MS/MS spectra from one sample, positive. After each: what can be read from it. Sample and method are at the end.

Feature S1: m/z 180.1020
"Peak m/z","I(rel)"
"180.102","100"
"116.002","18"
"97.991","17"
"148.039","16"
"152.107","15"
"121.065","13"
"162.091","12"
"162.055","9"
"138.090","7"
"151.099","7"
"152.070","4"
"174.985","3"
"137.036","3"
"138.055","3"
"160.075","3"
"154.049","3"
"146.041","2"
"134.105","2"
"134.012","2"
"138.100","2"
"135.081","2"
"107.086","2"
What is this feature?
Composition C10H14NO2+; not identified further. RT = 4.2 min

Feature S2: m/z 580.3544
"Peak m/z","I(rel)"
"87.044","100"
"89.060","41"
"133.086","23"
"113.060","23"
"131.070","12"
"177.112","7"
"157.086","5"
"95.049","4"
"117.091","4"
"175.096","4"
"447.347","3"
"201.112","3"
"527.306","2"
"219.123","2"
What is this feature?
Best ion formula, uncertain: C24H54NO14+. (p = 0.66). RT = 4.2 min.
Ranked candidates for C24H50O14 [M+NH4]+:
  OCCOCCOCCOCCOCCOCCOCCOCCOCCOCCOCCOCCOO, p=0.20
  OCCOCCOCCOCCOCCOCCOOCCOCCOCCOCCOCCOCCO, p=0.04
  other, p=0.76
Annotated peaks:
  87.044 C4H7O2+
  89.060 C4H9O2+
  95.049 C6H7O+
  113.060 C6H9O2+
  117.091 C6H13O2+
  131.070 C6H11O3+
  133.086 C6H13O3+
  157.086 C8H13O3+
  175.096 C8H15O4+
  177.112 C8H17O4+

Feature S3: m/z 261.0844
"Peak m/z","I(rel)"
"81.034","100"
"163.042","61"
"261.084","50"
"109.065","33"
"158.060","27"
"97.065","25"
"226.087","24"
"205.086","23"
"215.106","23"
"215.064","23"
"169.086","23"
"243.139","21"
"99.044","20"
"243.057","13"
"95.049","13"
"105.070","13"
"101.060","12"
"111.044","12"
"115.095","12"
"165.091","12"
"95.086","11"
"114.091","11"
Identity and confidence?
Ion C11H14N2NaO4+, likely [M+Na]+ of C11H14N2O4; structure open. Another ion of the same compound would help confirm this. (p = 0.84). RT = 4.2 min.
Annotated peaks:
  81.034 C5H5O+
  95.049 C6H7O+
  95.086 C7H11+
  97.065 C6H9O+
  99.044 C5H7O2+
  101.060 C5H9O2+
  105.070 C8H9+
  109.065 C7H9O+
  111.044 C6H7O2+
  114.091 C6H12NO+
  158.060 C10H8NO+
  165.091 C10H13O2+ (loss of CHN2NaO2)
  169.086 C9H13O3+ (loss of C2HN2NaO)
  261.084 precursor

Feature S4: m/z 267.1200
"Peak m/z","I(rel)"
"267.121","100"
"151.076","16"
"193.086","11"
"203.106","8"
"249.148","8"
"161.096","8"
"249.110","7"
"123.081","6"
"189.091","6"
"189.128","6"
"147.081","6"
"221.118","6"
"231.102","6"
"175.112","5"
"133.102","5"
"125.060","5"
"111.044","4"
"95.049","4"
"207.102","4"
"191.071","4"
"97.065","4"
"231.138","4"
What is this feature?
Best ion formula, uncertain: C12H20NaO5+. This spectrum alone may not be enough to confirm it. (p = 0.57). RT = 4.2 min.
Annotated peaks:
  95.049 C6H7O+
  97.065 C6H9O+
  111.044 C6H7O2+
  123.081 C8H11O+
  125.060 C7H9O2+
  133.102 C10H13+
  147.081 C10H11O+
  151.076 C9H11O2+
  161.096 C11H13O+
  175.112 C12H15O+ (loss of H5NaO4)
  189.091 C12H13O2+ (loss of H7NaO3)
  193.086 C11H13O3+ (loss of CH7NaO2)
  207.102 C12H15O3+ (loss of H5NaO2)
  249.110 C12H18NaO4+ (loss of H2O)
  267.121 precursor

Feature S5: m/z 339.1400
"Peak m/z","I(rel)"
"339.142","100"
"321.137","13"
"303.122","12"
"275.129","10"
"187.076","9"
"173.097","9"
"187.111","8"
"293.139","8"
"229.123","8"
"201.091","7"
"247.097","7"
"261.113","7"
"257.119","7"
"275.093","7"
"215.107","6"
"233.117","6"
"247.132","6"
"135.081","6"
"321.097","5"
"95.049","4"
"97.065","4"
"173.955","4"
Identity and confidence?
Reads as calcium adduct ion (CaC17H28O2Cl+). (p = 0.63). RT = 4.2 min

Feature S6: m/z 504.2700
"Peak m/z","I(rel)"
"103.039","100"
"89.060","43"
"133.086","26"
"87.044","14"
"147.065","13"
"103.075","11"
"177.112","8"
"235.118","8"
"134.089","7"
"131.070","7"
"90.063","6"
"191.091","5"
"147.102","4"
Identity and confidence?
Fragments with one fitting formula: 147.065 C6H11O4+, 133.086 C6H13O3+, 131.070 C6H11O3+, 103.075 C5H11O2+, 103.039 C4H7O3+, 89.060 C4H9O2+, 87.044 C4H7O2+. Commonly read as 133.086 (polyethylene glycol unit), 89.060 (polyethylene glycol unit), though other structures fit. Formula candidates: C26H38N3O7+ 0.32. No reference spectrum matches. RT = 4.2 min

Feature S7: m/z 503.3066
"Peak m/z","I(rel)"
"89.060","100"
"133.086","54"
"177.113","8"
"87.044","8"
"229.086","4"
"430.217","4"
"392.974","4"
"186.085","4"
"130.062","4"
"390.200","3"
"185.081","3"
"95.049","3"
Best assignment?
Likely undecaethylene glycol, OCCOCCOCCOCCOCCOCCOCCOCCOCCOCCOCCO (C22H46O12, [M+H]+). Class: Organooxygen compounds. (p = 0.86). RT = 4.3 min.
Ranked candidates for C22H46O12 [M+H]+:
  undecaethylene glycol, OCCOCCOCCOCCOCCOCCOCCOCCOCCOCCOCCO, p=0.86
  other, p=0.14
Annotated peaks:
  87.044 C4H7O2+
  89.060 C4H9O2+
  133.086 C6H13O3+
  177.113 C8H17O4+
  229.086 C14H13O3+

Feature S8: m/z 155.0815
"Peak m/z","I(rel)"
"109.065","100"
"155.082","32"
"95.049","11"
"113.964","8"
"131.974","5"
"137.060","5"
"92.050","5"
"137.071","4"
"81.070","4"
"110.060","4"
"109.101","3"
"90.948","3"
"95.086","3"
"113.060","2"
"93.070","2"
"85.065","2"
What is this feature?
Ion C7H11N2O2+, likely [M+H]+ of C7H10N2O2; structure open. RT = 4.3 min

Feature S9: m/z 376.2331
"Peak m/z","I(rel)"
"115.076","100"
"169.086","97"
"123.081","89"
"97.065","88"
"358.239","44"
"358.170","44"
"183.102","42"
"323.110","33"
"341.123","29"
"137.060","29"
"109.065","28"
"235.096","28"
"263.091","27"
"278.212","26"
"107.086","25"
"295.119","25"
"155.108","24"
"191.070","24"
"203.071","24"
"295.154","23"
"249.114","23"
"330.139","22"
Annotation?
Best ion formula, uncertain: C18H34NO7+. A better scan would help confirm this. (p = 0.75). RT = 4.3 min.
Annotated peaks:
  97.065 C6H9O+
  107.086 C8H11+
  109.065 C7H9O+
  115.076 C6H11O2+
  123.081 C8H11O+
  137.060 C8H9O2+
  169.086 C9H13O3+
  183.102 C10H15O3+
  191.070 C11H11O3+
  203.071 C12H11O3+
  278.212 C17H28NO2+ (loss of CH6O5)
  295.154 C16H23O5+ (loss of C2H11NO2)

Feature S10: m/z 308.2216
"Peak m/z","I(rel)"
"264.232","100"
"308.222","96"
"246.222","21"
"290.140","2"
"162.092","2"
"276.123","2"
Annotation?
Best ion formula, uncertain: C18H30NO3+. (p = 0.59). RT = 4.3 min.
Annotated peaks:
  246.222 C17H28N+ (loss of CH2O3)
  264.232 C17H30NO+ (loss of CO2)
  308.222 precursor

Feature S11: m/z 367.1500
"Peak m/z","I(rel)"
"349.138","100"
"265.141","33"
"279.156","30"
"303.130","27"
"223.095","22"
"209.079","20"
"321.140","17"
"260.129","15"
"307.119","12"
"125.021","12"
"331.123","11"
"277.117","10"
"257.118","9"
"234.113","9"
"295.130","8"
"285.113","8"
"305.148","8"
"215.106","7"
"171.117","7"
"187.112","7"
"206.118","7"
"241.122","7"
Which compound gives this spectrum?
Best ion formula, uncertain: C17H23N2O7+. RT = 4.3 min

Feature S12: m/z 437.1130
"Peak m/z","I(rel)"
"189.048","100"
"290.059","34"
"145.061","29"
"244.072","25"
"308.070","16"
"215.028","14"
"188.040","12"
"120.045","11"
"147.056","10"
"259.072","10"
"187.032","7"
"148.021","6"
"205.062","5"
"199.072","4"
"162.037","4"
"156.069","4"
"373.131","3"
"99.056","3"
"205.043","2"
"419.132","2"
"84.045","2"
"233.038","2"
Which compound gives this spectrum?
Mass differences fit C5H7NO3 to 308.070. Fragments with one fitting formula: 145.061 C5H9N2O3+. Formula candidates: C18H21N4O7S+ 0.49. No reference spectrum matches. RT = 4.3 min

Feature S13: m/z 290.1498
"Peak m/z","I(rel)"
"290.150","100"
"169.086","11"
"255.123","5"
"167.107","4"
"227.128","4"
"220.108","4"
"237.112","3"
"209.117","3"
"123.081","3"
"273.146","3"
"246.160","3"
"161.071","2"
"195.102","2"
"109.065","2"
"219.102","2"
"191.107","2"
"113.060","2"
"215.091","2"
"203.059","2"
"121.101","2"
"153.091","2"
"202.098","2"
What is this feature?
Mass differences fit CO2 to 246.160. Fragments with one fitting formula: 123.081 C8H11O+, 121.101 C9H13+, 113.060 C6H9O2+, 109.065 C7H9O+. Formula: undetermined. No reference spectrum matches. RT = 4.3 min

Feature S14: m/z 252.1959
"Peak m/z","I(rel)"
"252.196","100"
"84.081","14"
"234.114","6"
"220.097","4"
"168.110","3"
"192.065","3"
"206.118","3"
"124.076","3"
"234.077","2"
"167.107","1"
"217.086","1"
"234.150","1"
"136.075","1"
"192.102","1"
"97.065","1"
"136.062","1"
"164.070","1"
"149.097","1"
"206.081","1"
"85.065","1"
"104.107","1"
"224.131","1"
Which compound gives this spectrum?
Composition C15H26NO2+; not identified further. RT = 4.3 min

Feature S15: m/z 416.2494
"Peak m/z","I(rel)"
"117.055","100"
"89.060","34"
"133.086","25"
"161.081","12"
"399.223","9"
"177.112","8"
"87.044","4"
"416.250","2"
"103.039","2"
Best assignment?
Tentatively COC(=O)COCCOCCOCCOCCOCCOCCOCCO or a related isomer (C17H34O10, [M+NH4]+). (p = 0.52). RT = 4.3 min.
Ranked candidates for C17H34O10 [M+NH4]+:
  COC(=O)COCCOCCOCCOCCOCCOCCOCCO, p=0.38
  other, p=0.62
Annotated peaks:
  89.060 C4H9O2+
  117.055 C5H9O3+
  133.086 C6H13O3+
  161.081 C7H13O4+
  177.112 C8H17O4+
  399.223 C17H35O10+ (loss of NH3)
  416.250 precursor

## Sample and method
Sample origin: Pseudo-nitzschia galaxiae
MS platform: Q-Exactive
Run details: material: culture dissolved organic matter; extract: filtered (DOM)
Project: Pseudonitzschia Metabolomes
Tags: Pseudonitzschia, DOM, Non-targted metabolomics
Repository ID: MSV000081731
